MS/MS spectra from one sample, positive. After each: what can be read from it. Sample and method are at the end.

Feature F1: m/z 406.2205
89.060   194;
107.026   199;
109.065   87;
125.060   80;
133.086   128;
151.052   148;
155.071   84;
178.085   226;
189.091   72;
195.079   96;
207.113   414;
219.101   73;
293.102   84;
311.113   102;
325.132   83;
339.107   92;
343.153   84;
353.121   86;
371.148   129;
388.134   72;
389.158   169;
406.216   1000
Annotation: Small ions: 155.071 C8H11O3+, 133.086 C6H13O3+, 125.060 C7H9O2+, 109.065 C7H9O+, 89.060 C4H9O2+. It comes off at 298 s.

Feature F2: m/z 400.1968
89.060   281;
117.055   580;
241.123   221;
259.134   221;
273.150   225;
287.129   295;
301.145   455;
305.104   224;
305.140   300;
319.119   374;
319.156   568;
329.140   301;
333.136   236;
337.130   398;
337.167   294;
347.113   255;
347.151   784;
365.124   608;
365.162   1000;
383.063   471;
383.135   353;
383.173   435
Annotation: The ion is C19H30NO8+. A better scan would help confirm this. It comes off at 300 s.

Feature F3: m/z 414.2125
245.117   212;
273.112   301;
287.128   361 (C17H19O4+);
291.123   218;
301.107   270 (C17H17O5+);
301.143   205 (C18H21O4+);
305.138   255 (C17H21O5+);
315.122   387 (C18H19O5+ (C2H13NO3 lost));
315.159   382 (C19H23O4+ (CH9NO4 lost));
319.117   360 (C17H19O6+ (C3H13NO2 lost));
333.133   686 (C18H21O6+ (C2H11NO2 lost));
333.170   366 (C19H25O5+ (CH7NO3 lost));
337.128   260 (C17H21O7+ (C3H11NO lost));
343.154   255 (C20H23O5+ (H9NO3 lost));
347.112   276;
351.144   543 (C18H23O7+ (C2H9NO lost));
361.127   515;
361.165   573 (C20H25O6+ (2 H2O + NH3 lost));
365.122   258;
379.138   1000;
379.177   576 (C20H27O7+ (H2O + NH3 lost));
397.149   571
Annotation: C20H32NO8+; most likely C20H28O8 as [M+NH4]+. No structure assigned. (p = 0.98). It comes off at 304 s.

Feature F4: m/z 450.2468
87.044   41 (C4H7O2+);
89.060   1000 (C4H9O2+ (*CCOCCO));
93.070   38;
95.049   47 (C6H7O+);
107.026   890 (C4H8ClO+ (*CCOCCCl));
109.065   38;
133.086   744 (C6H13O3+ (*CCOCCOCCO));
135.080   41 (C9H11O+);
150.128   41 (C10H16N+);
151.052   717 (C6H12ClO2+ (*CCOCCOCCCl));
177.112   177 (C8H17O4+ (*CCOCCOCCOCCO));
195.079   371 (C8H16ClO3+ (*CCOCCOCCOCCCl));
239.107   68;
369.134   45;
369.168   45 (C16H30ClO7+ (C2H11NO2 lost));
387.140   50;
397.129   41;
397.170   40;
415.137   77;
415.185   110;
433.152   66;
433.228   236
Annotation: Likely OCCOCCOCCOCCOCCOCCOCCOCCOCCCl (C18H37ClO9, [M+NH4]+). (p = 0.75). It comes off at 308 s.
Chance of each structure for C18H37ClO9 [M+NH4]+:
- OCCOCCOCCOCCOCCOCCOCCOCCOCCCl: 0.75
- not listed: 0.25

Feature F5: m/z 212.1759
79.054   25;
93.070   37;
96.081   27;
107.086   309 (C8H11+);
109.101   32;
111.044   164;
134.096   54 (C9H12N+ (C2H10N2O lost));
135.081   101;
138.091   66 (C8H12NO+ (C3H10N2 lost));
149.096   99;
152.069   33;
152.107   166 (C9H14NO+ (C2H8N2 lost));
152.144   420 (C10H18N+ (CH4N2O lost));
153.091   44;
162.092   47;
166.123   27;
170.154   1000 (C10H20NO+ (CH2N2 lost));
177.091   163;
180.102   292;
194.117   101;
195.102   95;
212.176   803 (C11H22N3O+ (precursor))
Annotation: Ion formula probably C11H22N3O+. (p = 0.69). It comes off at 311 s.

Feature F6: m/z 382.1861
215.107   215 (C14H15O2+);
229.122   218 (C15H17O2+);
243.102   250;
243.138   220 (C16H19O2+);
257.117   278 (C16H17O3+);
275.128   307 (C16H19O4+);
285.112   219 (C17H17O4+ (C2H11NO3 lost));
285.149   368 (C18H21O3+ (CH7NO4 lost));
289.107   277 (C16H17O5+ (C3H11NO2 lost));
289.143   235 (C17H21O4+ (C2H7NO3 lost));
303.123   584 (C17H19O5+ (C2H9NO2 lost));
303.159   539 (C18H23O4+ (CH5NO3 lost));
313.143   218;
321.133   604 (C17H21O6+ (C2H7NO lost));
321.170   241 (C18H25O5+ (CH3NO2 lost));
331.117   419;
331.154   634;
335.113   228;
349.128   1000;
349.165   916;
367.138   865;
367.176   542
Annotation: Ion formula probably C19H28NO7+. (p = 0.85). It comes off at 314 s.

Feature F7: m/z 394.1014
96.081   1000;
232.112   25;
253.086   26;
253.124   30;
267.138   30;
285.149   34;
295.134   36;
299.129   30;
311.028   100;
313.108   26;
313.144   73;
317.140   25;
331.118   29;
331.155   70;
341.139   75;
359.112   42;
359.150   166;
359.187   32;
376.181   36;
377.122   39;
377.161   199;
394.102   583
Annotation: Small ions: 96.081 C6H10N+. It comes off at 315 s.

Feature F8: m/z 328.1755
165.091   106 (C10H13O2+);
187.112   127 (C13H15O+);
205.122   143 (C13H17O2+);
215.107   119 (C14H15O2+);
219.138   160 (C14H19O2+);
222.113   649 (C12H16NO3+);
229.123   178 (C15H17O2+ (CH9NO4 lost));
233.117   199 (C14H17O3+ (C2H9NO3 lost));
247.133   398 (C15H19O3+ (CH7NO3 lost));
251.128   120 (C14H19O4+ (C2H7NO2 lost));
261.111   114;
264.123   232 (C14H18NO4+ (C2H8O2 lost));
265.106   157 (C14H17O5+ (C2H9NO lost));
265.143   295;
268.154   218 (C14H22NO4+ (C2H4O2 lost));
275.127   337;
279.122   134;
293.101   210;
293.137   775;
296.149   1000 (C15H22NO5+ (CH4O lost));
311.112   216;
311.148   624
Annotation: C16H26NO6+; most likely C16H25NO6 as [M+H]+. No structure assigned. (p = 0.85). It comes off at 318 s.

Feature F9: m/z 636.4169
87.044   67 (C4H7O2+);
89.060   304 (C4H9O2+);
95.049   22;
103.075   1000 (C5H11O2+);
113.060   21;
117.091   60 (C6H13O2+);
129.091   21;
133.086   187 (C6H13O3+);
147.102   374 (C7H15O3+);
177.112   33
Annotation: C28H62NO14+; most likely C28H58O14 as [M+NH4]+. No structure assigned. Likely class: Organooxygen compounds. (p = 0.87). It comes off at 319 s.
Chance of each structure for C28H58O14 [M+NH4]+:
- COCCOCCOCCOCCOCCOCCOCCOCCOCCOCCOCCOCCOCCOC: 0.49
- not listed: 0.51

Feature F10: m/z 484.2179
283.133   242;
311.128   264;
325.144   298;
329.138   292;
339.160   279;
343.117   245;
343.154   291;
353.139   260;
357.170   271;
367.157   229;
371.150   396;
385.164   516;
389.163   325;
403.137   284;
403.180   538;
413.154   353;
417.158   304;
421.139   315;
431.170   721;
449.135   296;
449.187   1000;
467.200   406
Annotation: C23H34NO10+; most likely C23H30O10 as [M+NH4]+. No structure assigned. It comes off at 324 s.

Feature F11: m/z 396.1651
227.107   169 (C15H15O2+);
241.122   211 (C16H17O2+);
255.138   174 (C17H19O2+);
269.117   206 (C17H17O3+);
269.153   223 (C18H21O2+);
283.133   180 (C18H19O3+);
287.128   237 (C17H19O4+);
297.148   293;
301.107   182 (C17H17O5+ (C2H9NO3 lost));
301.144   258 (C18H21O4+ (CH5NO4 lost));
315.122   404 (C18H19O5+ (CH7NO3 lost));
315.159   570;
325.143   189;
333.133   452 (C18H21O6+ (CH5NO2 lost));
333.170   337;
343.117   308 (C19H19O6+ (2 H2O + NH3 lost));
343.154   603;
361.127   775;
361.165   1000;
379.138   742 (C19H23O8+ (NH3 lost));
379.176   710;
396.163   233 (C19H26NO8+ (precursor))
Annotation: C19H26NO8+; most likely C19H22O8 as [M+NH4]+. No structure assigned. (p = 0.89). It comes off at 325 s.

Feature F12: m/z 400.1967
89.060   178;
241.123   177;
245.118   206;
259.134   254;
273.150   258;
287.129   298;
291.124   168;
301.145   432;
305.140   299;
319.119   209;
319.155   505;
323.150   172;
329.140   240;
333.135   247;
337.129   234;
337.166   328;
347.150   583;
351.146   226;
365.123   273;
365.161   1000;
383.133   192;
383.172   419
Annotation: C19H30NO8+; most likely C19H26O8 as [M+NH4]+. No structure assigned. It comes off at 331 s.

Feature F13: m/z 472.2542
81.034   481 (C5H5O+);
95.049   529 (C6H7O+);
97.065   354 (C6H9O+);
107.049   436 (C7H7O+);
109.065   1000 (C7H9O+);
121.065   456 (C8H9O+);
123.081   393 (C8H11O+);
125.060   601 (C7H9O2+);
127.075   396 (C7H11O2+);
137.060   325 (C8H9O2+);
139.075   528 (C8H11O2+);
141.091   362 (C8H13O2+);
167.070   458 (C9H11O3+);
191.070   425 (C11H11O3+);
213.092   346 (C14H13O2+);
221.116   388;
373.165   401 (C21H25O6+ (C2H13NO3 lost));
391.176   443 (C21H27O7+ (C2H11NO2 lost));
401.157   384;
405.199   323 (C18H31NO9+•);
419.170   679;
437.186   668
Annotation: Ion formula probably C23H38NO9+. (p = 0.56). It comes off at 332 s.

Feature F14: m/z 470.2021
283.133   268;
297.148   234 (C19H21O3+);
311.128   301 (C19H19O4+);
325.143   281 (C20H21O4+);
329.138   333 (C19H21O5+);
343.154   373 (C20H23O5+);
357.133   368 (C20H21O6+);
371.148   431 (C21H23O6+ (CH9NO4 lost));
371.186   288;
375.144   435 (C20H23O7+ (C2H9NO3 lost));
389.159   625 (C21H25O7+ (CH7NO3 lost));
389.198   288;
399.134   261;
399.187   275;
403.136   331;
407.172   424;
417.147   745;
417.195   340;
421.146   281;
435.159   1000;
435.210   251;
453.175   513 (C22H29O10+ (NH3 lost))
Annotation: C22H32NO10+; most likely C22H28O10 as [M+NH4]+. No structure assigned. (p = 0.93). It comes off at 336 s.

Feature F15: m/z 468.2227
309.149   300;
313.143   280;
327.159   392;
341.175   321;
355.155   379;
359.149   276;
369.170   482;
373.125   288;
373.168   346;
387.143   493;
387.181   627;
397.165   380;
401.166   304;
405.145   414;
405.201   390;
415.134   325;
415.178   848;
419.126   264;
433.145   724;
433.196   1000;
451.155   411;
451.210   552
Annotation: C23H34NO9+; most likely C23H30O9 as [M+NH4]+. No structure assigned. It comes off at 339 s.

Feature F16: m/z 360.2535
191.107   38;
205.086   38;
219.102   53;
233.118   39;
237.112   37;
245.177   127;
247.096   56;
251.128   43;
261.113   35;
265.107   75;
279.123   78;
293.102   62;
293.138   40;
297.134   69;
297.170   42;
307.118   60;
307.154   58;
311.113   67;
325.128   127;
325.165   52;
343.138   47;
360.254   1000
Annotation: Ion formula probably C22H34NO3+. It comes off at 339 s.

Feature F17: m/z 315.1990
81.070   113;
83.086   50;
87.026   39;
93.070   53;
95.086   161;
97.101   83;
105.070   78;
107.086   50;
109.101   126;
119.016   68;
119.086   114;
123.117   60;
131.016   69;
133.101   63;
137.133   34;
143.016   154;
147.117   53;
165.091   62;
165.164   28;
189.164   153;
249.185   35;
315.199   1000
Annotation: Candidate ion formulas, none certain: C17H31O3S+ 0.57. Under C17H31O3S+: main product ions: 249.185 C16H25O2+, 189.164 C14H21+, 165.164 C12H21+, 165.091 C10H13O2+, 147.117 C11H15+, 143.016 C6H7O2S+, 137.133 C10H17+, 133.101 C10H13+, 131.016 C5H7O2S+, 123.117 C9H15+, 119.086 C9H11+, 119.016 C4H7O2S+, 109.101 C8H13+, 107.086 C8H11+, 105.070 C8H9+, 97.101 C7H13+, 95.086 C7H11+, 93.070 C7H9+, 87.026 C4H7S+, 83.086 C6H11+, 81.070 C6H9+. It comes off at 342 s.

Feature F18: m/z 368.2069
125.096   276 (C8H13O+);
157.122   306 (C9H17O2+);
241.123   188 (C16H17O2+);
241.159   168 (C17H21O+);
245.118   197;
259.133   412 (C16H19O3+);
269.154   204 (C18H21O2+ (CH9NO4 lost));
271.169   175 (C18H23O2+ (CH7NO4 lost));
273.112   210 (C16H17O4+ (C3H13NO2 lost));
273.148   181 (C17H21O3+ (C2H9NO3 lost));
277.144   169 (C16H21O4+ (C3H9NO2 lost));
287.128   409 (C17H19O4+ (C2H11NO2 lost));
287.164   394 (C18H23O3+ (CH7NO3 lost));
291.123   177 (C16H19O5+ (C3H11NO lost));
305.139   537 (C17H21O5+ (C2H9NO lost));
305.174   239 (C18H25O4+ (CH5NO2 lost));
315.122   309;
315.159   550 (C19H23O4+ (2 H2O + NH3 lost));
333.133   815;
333.170   753 (C19H25O5+ (H2O + NH3 lost));
351.144   1000;
351.181   500 (C19H27O6+ (NH3 lost))
Annotation: C19H30NO6+; most likely C19H26O6 as [M+NH4]+. No structure assigned. (p = 0.95). It comes off at 345 s.

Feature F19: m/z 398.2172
229.122   206;
243.138   198;
257.117   266;
271.133   256 (C17H19O3+);
275.128   215;
285.112   229 (C17H17O4+);
285.149   219 (C18H21O3+);
289.144   275 (C17H21O4+);
299.128   272 (C18H19O4+ (C2H13NO3 lost));
299.164   250 (C19H23O3+ (CH9NO4 lost));
303.123   312 (C17H19O5+ (C3H13NO2 lost));
317.138   510 (C18H21O5+ (C2H11NO2 lost));
317.175   349 (C19H25O4+ (CH7NO3 lost));
331.118   204;
335.149   507 (C18H23O6+ (C2H9NO lost));
345.133   446;
345.170   535 (C20H25O5+ (2 H2O + NH3 lost));
349.129   285;
363.144   1000;
363.182   572 (C20H27O6+ (H2O + NH3 lost));
381.154   619;
381.193   245
Annotation: C20H32NO7+; most likely C20H28O7 as [M+NH4]+. No structure assigned. (p = 0.99). It comes off at 353 s.

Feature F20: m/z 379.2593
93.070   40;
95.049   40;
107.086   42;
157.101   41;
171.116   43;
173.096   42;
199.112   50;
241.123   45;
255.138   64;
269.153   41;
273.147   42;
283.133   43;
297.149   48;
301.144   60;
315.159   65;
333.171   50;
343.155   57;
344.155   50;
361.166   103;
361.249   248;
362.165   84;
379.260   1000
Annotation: Neutral losses: H2O to 361.249. Small ions: 171.116 C13H15+, 157.101 C12H13+, 107.086 C8H11+, 95.049 C6H7O+, 93.070 C7H9+. It comes off at 357 s.

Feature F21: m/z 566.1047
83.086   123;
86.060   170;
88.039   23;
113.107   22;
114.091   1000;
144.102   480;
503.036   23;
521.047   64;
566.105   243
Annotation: Small ions: 144.102 C7H14NO2+, 114.091 C6H12NO+, 86.060 C4H8NO+, 83.086 C6H11+. It comes off at 362 s.

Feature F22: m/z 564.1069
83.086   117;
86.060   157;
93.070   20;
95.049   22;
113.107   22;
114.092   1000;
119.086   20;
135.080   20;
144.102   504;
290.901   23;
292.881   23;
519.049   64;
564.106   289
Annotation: Small ions: 144.102 C7H14NO2+, 114.092 C6H12NO+, 86.060 C4H8NO+, 83.086 C6H11+. It comes off at 362 s.

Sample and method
Source given for the study: Ocean Environmental Samples
MS platform: Q Exactive
Method: Q Exactive LC-MS
Title: 220420 PlumesBlooms EnvMetabOrbi
Tags: Ocean
Accession: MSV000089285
